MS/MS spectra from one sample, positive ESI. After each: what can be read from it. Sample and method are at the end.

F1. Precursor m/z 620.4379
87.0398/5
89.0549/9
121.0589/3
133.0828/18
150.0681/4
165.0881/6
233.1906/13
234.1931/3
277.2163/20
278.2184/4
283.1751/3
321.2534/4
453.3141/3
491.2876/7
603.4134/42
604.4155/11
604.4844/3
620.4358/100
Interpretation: Tentatively Igepal CA, CC(C)(C)CC(C)(C)c1ccc(OCCOCCOCCOCCOCCOCCOCCOCCOCCO)cc1 (C32H58O10, [M+NH4]+). Class: Benzene and substituted derivatives. Confidence 0.55. Retention 537 s.
Ranked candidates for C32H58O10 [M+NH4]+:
- Igepal CA, CC(C)(C)CC(C)(C)c1ccc(OCCOCCOCCOCCOCCOCCOCCOCCOCCO)cc1 (0.55)
- CCCCCCCCc1ccc(OCCOCCOCCOCCOCCOCCOCCOCCOCCO)cc1 (0.13)
- not listed (0.32)

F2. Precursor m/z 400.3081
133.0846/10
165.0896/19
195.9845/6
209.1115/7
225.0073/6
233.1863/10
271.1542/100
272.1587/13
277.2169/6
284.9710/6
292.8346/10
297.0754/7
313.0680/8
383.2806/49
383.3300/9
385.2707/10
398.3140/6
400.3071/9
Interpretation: Tentative composition C22H42NO5+. Confidence 0.59. Retention 543 s.
Ranked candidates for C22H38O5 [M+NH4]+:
- Unoprostone, CCCCCCCC(=O)CCC1C(O)CC(O)C1CC=CCCCC(=O)O (0.26)
- not listed (0.74)

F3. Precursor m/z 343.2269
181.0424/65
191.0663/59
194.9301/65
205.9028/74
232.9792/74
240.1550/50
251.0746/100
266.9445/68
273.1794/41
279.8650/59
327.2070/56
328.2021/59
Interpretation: Tentative composition C20H32NaO3+. Another ion of the same compound would help confirm this. Retention 541 s.

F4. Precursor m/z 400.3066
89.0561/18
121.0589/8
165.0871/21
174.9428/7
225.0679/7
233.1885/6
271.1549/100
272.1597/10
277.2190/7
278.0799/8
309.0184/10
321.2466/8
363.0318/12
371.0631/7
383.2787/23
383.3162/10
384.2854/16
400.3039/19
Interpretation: Tentative composition C22H42NO5+. Confidence 0.76. Retention 546 s.

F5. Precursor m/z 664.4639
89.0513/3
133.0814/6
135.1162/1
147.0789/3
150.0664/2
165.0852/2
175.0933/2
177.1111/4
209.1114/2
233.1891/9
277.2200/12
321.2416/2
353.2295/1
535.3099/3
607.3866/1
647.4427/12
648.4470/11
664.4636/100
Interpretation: The ion is C34H66NO11+. Retention 546 s.

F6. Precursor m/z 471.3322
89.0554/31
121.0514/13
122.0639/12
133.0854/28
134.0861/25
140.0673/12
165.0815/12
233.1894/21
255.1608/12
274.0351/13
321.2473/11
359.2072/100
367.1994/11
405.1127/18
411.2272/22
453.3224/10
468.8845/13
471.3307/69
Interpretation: Tentative composition C26H47O7+. This scan alone may not settle the call. Retention 540 s.

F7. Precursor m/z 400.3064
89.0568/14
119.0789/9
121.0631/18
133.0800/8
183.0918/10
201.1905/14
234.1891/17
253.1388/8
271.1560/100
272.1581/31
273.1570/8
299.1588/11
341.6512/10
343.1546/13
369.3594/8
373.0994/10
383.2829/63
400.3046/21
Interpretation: The ion is C22H42NO5+. This scan alone may not settle the call. Retention 545 s.

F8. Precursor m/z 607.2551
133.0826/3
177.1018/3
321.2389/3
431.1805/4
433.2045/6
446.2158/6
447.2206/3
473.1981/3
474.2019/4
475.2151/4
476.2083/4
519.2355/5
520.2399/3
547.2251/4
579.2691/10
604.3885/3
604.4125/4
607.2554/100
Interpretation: Tentative composition C35H35N4O6+. This scan alone may not settle the call. Retention 538 s.

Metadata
Organism or sample type: Citrus sinensis
Mass spectrometer: maXis 4G
Material: leaf
Extract: ethanol (100%)
Dataset: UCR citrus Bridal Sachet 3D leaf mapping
Tags: citrus, orange, HLB, greening, leaf
